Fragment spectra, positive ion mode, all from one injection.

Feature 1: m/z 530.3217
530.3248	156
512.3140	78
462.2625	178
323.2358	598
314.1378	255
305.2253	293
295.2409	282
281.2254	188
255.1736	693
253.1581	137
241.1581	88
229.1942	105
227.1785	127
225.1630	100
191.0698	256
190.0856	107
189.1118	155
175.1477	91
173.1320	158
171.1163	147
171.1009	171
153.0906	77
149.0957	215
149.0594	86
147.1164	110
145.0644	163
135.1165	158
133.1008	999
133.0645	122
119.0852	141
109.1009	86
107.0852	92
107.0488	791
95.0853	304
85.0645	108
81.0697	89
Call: Fragments with one fitting formula: 173.1320 C13H17+, 171.1163 C13H15+, 171.1009 C9H15O3+, 149.0957 C10H13O+, 147.1164 C11H15+, 135.1165 C10H15+, 133.1008 C10H13+, 119.0852 C9H11+, 109.1009 C8H13+, 107.0852 C8H11+, 107.0488 C7H7O+, 95.0853 C7H11+, 85.0645 C5H9O+, 81.0697 C6H9+. Ranked ion formulas (unconfirmed): C29H44N3O6+, score 0.43. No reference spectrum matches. Retention time: 469 s.

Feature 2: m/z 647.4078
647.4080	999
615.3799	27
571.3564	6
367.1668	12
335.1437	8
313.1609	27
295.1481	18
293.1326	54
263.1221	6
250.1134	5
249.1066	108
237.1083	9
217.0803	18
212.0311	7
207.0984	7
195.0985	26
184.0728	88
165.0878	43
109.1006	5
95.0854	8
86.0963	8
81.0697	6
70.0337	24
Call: Fragments with one fitting formula: 95.0854 C7H11+, 86.0963 C5H12N+, 81.0697 C6H9+. No confident formula. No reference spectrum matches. Retention time: 483 s.

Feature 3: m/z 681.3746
681.3743	999	C38H58NaO7S+ (precursor)
610.2621	45
466.1331	34
465.1301	27
403.1891	27	C21H32NaO4S+
378.1777	74
377.1742	628	C19H30NaO4S+
376.1664	139	C19H29NaO4S+•
328.2005	25
327.1919	181	C19H28NaO3+
301.1761	34	C17H26NaO3+
228.1586	58
210.1481	132
201.0882	13
200.1637	24
100.1118	68
Call: Tentative composition C38H58NaO7S+. This ion alone may not settle the call. Retention time: 490 s.

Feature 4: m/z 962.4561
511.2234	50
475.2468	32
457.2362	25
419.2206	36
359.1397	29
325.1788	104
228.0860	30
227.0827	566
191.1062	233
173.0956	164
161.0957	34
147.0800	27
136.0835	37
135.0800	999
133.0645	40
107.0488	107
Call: Fragments with one fitting formula: 135.0800 C9H11O+, 107.0488 C7H7O+. No confident formula. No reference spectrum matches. Retention time: 495 s.

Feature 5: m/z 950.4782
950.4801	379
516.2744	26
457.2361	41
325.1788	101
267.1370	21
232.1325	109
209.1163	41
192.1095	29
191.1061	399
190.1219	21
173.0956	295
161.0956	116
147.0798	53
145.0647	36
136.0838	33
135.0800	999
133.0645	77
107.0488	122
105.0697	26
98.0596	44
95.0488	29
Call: Fragments with one fitting formula: 135.0800 C9H11O+, 107.0488 C7H7O+. No confident formula. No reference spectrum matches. Retention time: 503 s.

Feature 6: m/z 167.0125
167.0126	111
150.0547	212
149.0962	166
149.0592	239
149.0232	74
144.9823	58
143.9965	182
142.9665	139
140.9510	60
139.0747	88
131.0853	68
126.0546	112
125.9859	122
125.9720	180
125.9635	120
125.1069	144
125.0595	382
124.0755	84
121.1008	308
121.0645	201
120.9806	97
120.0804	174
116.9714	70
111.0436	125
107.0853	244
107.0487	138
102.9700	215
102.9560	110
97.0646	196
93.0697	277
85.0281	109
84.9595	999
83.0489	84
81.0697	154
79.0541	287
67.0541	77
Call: No confident formula. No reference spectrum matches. Retention time: 505 s.

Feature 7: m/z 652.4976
310.2812	113
309.2778	999	C20H37O2+
177.1116	20
133.0855	72
95.0853	25
89.0594	124
83.0853	23
69.0698	25
Call: Tentatively CCCCCCCCC=CCCCCCCCC(=O)OCCOCCOCCOCCOCCOCCOCCOCCO or a related isomer (C34H66O10, [M+NH4]+). Likely class: Fatty Acyls. Retention time: 510 s.
Candidates for C34H66O10 [M+NH4]+, with the chance of each: CCCCCCCCC=CCCCCCCCC(=O)OCCOCCOCCOCCOCCOCCOCCOCCO, p=0.59 | not listed, p=0.41

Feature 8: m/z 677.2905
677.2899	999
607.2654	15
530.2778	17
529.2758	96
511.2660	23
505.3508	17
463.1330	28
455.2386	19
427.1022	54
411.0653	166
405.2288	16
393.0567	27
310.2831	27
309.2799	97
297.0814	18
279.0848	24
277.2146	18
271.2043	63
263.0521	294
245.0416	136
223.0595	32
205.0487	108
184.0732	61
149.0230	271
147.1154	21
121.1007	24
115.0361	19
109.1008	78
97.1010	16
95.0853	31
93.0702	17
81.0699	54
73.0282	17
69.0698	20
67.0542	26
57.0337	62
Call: Fragments with one fitting formula: 121.1007 C9H13+, 109.1008 C8H13+, 97.1010 C7H13+, 95.0853 C7H11+, 93.0702 C7H9+, 81.0699 C6H9+, 73.0282 C3H5O2+, 69.0698 C5H9+, 67.0542 C5H7+, 57.0337 C3H5O+. No confident formula. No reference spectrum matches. Retention time: 526 s.

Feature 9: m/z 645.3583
645.3569	999	C34H54NaO10+ (precursor)
446.2218	23
445.2182	186	C23H34NaO7+
445.1600	11
432.2363	7
431.2487	23
417.1863	11	C21H30NaO7+
390.1577	26
389.1559	243	C19H26NaO7+
297.2027	37	C15H30NaO4+
283.1192	7
257.2108	122	C15H29O3+
241.1406	56	C11H22NaO4+
229.1799	6
202.1514	8
201.1481	161	C11H21O3+
189.0151	37	C8H6NaO4+
183.1736	9
177.0876	9
163.0721	9
154.0493	12
145.1215	11	C8H17O2+
136.0613	31
127.1115	44	C8H15O+
109.1011	41	C8H13+
97.1008	7
95.0852	33	C7H11+
89.0592	11
85.1008	7
83.0851	20	C6H11+
81.0695	20	C6H9+
71.0853	28	C5H11+
69.0697	11	C5H9+
67.0542	32	C5H7+
57.0701	117	C4H9+
57.0337	10	C3H5O+
Call: Likely formula C34H54O10 ([M+Na]+, ion C34H54NaO10+). Retention time: 526 s.

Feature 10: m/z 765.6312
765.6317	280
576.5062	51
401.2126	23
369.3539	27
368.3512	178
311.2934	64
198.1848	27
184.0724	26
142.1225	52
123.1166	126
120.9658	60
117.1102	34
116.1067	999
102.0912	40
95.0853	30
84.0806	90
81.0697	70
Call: Fragments with one fitting formula: 142.1225 C8H16NO+, 123.1166 C9H15+, 116.1067 C6H14NO+, 84.0806 C5H10N+, 81.0697 C6H9+. No confident formula. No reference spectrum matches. Retention time: 527 s.

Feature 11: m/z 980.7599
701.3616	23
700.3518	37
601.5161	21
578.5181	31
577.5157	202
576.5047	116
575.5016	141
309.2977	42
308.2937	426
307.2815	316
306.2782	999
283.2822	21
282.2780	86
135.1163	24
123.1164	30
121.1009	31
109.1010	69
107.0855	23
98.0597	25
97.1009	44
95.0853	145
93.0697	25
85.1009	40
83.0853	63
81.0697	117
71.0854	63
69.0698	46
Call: Fragments with one fitting formula: 109.1010 C8H13+, 95.0853 C7H11+, 83.0853 C6H11+, 81.0697 C6H9+, 71.0854 C5H11+. No confident formula. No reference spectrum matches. Retention time: 559 s.

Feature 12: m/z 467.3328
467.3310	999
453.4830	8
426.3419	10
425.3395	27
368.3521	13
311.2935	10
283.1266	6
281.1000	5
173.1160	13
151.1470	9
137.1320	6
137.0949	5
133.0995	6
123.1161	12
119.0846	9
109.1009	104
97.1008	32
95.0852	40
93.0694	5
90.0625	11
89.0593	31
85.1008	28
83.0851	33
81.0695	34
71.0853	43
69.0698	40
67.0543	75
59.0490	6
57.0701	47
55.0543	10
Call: Fragments with one fitting formula: 137.1320 C10H17+, 123.1161 C9H15+, 109.1009 C8H13+, 97.1008 C7H13+, 95.0852 C7H11+, 89.0593 C4H9O2+, 85.1008 C6H13+, 83.0851 C6H11+, 81.0695 C6H9+, 71.0853 C5H11+, 69.0698 C5H9+, 67.0543 C5H7+, 59.0490 C3H7O+, 57.0701 C4H9+, 55.0543 C4H7+. Possible markers: 89.0593 (polyethylene glycol unit). No confident formula. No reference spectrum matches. Retention time: 568 s.

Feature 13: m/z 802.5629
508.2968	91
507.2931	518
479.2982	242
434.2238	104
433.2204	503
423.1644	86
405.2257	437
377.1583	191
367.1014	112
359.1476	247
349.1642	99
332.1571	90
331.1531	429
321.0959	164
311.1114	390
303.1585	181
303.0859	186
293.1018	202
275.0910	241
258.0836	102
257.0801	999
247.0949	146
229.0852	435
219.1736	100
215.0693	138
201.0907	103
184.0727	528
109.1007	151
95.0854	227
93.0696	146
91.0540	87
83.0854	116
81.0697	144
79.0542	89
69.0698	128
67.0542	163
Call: Fragments with one fitting formula: 109.1007 C8H13+, 95.0854 C7H11+, 93.0696 C7H9+, 91.0540 C7H7+, 83.0854 C6H11+, 81.0697 C6H9+, 79.0542 C6H7+, 69.0698 C5H9+, 67.0542 C5H7+. No confident formula. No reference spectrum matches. Retention time: 581 s.

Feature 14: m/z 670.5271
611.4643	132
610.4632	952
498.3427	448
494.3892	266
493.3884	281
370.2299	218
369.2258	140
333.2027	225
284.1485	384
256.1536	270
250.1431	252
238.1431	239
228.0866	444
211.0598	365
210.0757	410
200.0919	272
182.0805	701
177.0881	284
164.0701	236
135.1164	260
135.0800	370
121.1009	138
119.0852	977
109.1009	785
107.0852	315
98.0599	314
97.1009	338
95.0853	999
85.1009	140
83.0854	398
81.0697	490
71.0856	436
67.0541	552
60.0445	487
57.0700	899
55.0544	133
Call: Fragments with one fitting formula: 135.1164 C10H15+, 135.0800 C9H11O+, 121.1009 C9H13+, 119.0852 C9H11+, 109.1009 C8H13+, 107.0852 C8H11+, 98.0599 C5H8NO+, 97.1009 C7H13+, 95.0853 C7H11+, 85.1009 C6H13+, 83.0854 C6H11+, 81.0697 C6H9+, 71.0856 C5H11+, 67.0541 C5H7+, 60.0445 C2H6NO+, 57.0700 C4H9+, 55.0544 C4H7+. No confident formula. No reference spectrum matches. Retention time: 585 s.

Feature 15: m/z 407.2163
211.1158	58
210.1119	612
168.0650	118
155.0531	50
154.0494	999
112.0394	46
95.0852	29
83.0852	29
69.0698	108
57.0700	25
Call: Ranked ion formulas (unconfirmed): C21H31N2O6+, score 0.71. Under C21H31N2O6+: fragment formulas: 210.1119 C11H16NO3+, 168.0650 C8H10NO3+, 154.0494 C7H8NO3+, 112.0394 C5H6NO2+, 69.0698 C5H9+. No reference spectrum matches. Retention time: 590 s.

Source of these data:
Species: Alternaria
Instrument: Q Exactive
Preparation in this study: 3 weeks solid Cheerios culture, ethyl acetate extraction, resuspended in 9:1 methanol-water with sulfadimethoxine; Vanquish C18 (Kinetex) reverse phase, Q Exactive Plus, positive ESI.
Extract: ethyl acetate
Method: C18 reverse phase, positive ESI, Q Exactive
Time: 3 weeks
Material: fungal culture extract
Title: Chemical and Genetic Fungal Diversity
Tags: LCMS, ALTERNARIA
